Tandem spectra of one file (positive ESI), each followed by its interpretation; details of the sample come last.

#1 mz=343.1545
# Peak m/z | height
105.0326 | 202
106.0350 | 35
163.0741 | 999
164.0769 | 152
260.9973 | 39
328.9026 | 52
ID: Composition C20H23O5+; not identified further. This scan alone may not settle the call. It comes off at 713 s.

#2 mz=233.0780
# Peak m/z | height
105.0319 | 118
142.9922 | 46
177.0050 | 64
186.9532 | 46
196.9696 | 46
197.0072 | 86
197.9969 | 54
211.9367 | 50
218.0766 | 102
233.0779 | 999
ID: Best ion formula, uncertain: C11H14NaO4+. This scan alone may not settle the call. It comes off at 716 s.

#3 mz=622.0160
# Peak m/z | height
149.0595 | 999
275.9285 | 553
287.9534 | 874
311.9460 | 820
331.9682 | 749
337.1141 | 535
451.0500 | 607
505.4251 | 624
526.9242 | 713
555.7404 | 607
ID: Likely inorganic or metal-containing ion. Confidence 0.65. It comes off at 774 s.

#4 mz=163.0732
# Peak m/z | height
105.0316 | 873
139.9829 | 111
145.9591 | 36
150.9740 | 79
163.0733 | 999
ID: Best ion formula, uncertain: C8H12NaO2+. Confidence 0.82. It comes off at 776 s.
Peak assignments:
- 105.0316 = C5H6NaO+ loss of C3H6O
- 163.0733 = C8H12NaO2+ precursor

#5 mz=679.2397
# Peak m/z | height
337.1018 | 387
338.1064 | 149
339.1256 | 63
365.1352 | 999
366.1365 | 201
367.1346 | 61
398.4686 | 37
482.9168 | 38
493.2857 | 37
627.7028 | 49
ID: Best ion formula, uncertain: C35H35N8O5S+. This scan alone may not settle the call. Confidence 0.63. It comes off at 735 s.
Chance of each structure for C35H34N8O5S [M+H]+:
- [C-]#[N+]C(=Cc1cc2c(s1)-c1ccc(N(C)CCOC(=O)NCc3ccc(COc4nc(N)nc5nc[nH]c45)cc3)cc1C2(C)C)C(=O)OC, p=0.11
- COC(=O)C(C#N)=Cc1cc2c(s1)-c1ccc(N(C)CCOC(=O)NCc3ccc(COc4nc(N)nc5nc[nH]c45)cc3)cc1C2(C)C, p=0.06
- none of these, p=0.83

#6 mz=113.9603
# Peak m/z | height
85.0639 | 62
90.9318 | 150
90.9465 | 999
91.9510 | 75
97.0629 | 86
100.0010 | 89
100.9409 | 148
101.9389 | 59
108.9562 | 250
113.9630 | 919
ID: Likely inorganic or metal-containing ion. Confidence 0.80. It comes off at 714 s.

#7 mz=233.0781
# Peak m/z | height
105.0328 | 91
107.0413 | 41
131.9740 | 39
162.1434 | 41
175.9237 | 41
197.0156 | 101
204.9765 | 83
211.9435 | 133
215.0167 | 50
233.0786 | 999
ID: Composition C11H14NaO4+; not identified further. Another ion of the same compound would help confirm this. It comes off at 748 s.

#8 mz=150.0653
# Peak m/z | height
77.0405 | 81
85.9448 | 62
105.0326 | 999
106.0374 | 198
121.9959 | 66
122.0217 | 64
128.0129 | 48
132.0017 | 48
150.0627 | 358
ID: Best ion formula, uncertain: C7H8N3O+. This scan alone may not settle the call. It comes off at 731 s.

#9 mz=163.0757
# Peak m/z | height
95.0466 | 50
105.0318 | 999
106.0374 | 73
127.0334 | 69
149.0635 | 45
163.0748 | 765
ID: Best ion formula, uncertain: C10H11O2+. Some main peaks are unassigned, so the spectrum may be mixed. It comes off at 717 s.

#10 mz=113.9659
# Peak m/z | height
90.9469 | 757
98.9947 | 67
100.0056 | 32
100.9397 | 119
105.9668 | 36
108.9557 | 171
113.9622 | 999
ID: Probably not a sample metabolite as such: iron adduct ion, FeC2H4NO+. Confidence 0.96. It comes off at 731 s.

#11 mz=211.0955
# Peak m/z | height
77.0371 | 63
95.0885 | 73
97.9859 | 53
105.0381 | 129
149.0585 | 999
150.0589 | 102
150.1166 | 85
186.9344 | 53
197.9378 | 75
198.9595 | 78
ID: Likely 2-(2-Hydroxyethoxy)ethyl benzoate, O=C(OCCOCCO)c1ccccc1 (C11H14O4, [M+H]+). This scan alone may not settle the call. Confidence 0.70. It comes off at 755 s.
Chance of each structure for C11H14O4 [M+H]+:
- 2-(2-Hydroxyethoxy)ethyl benzoate, O=C(OCCOCCO)c1ccccc1, p=0.70
- none of these, p=0.30
Peak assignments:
- 149.0585 = C9H9O2+ (piece *CCOC(=O)c1ccccc1)

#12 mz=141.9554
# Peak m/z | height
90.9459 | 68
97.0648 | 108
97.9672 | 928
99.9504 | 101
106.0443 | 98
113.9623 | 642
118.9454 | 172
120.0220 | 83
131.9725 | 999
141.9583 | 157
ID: Likely inorganic or metal-containing ion. Confidence 0.80. It comes off at 759 s.

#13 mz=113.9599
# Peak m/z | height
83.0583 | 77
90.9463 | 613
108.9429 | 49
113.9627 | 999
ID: Likely inorganic or metal-containing ion. This scan alone may not settle the call. Confidence 0.68. It comes off at 776 s.

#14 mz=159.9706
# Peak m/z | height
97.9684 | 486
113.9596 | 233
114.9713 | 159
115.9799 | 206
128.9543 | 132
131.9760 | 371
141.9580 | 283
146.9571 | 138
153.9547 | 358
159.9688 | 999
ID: Likely inorganic or metal-containing ion. Confidence 0.80. It comes off at 725 s.

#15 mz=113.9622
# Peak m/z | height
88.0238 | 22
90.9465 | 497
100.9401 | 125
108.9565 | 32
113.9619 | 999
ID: Likely inorganic or metal-containing ion. This scan alone may not settle the call. Confidence 0.52. It comes off at 739 s.

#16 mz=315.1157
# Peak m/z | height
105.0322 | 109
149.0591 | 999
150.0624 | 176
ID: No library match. Ranked ion formulas (unconfirmed): C11H20N2NaO7+ 0.10. It comes off at 746 s.

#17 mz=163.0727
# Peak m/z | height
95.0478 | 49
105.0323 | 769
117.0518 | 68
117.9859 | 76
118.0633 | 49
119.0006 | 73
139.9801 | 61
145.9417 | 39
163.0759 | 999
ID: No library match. No confident formula. It comes off at 718 s.

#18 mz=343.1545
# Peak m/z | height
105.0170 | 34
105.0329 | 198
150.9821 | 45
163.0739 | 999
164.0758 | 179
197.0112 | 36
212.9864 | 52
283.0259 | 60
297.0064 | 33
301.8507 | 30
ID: Composition C20H23O5+; not identified further. This scan alone may not settle the call. It comes off at 770 s.

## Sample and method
Organism: Homo sapiens
Instrument: maXis
Material: feces
Title: Danone fermentation study
Tags: fecal, fermentation, fermented foods
Accession: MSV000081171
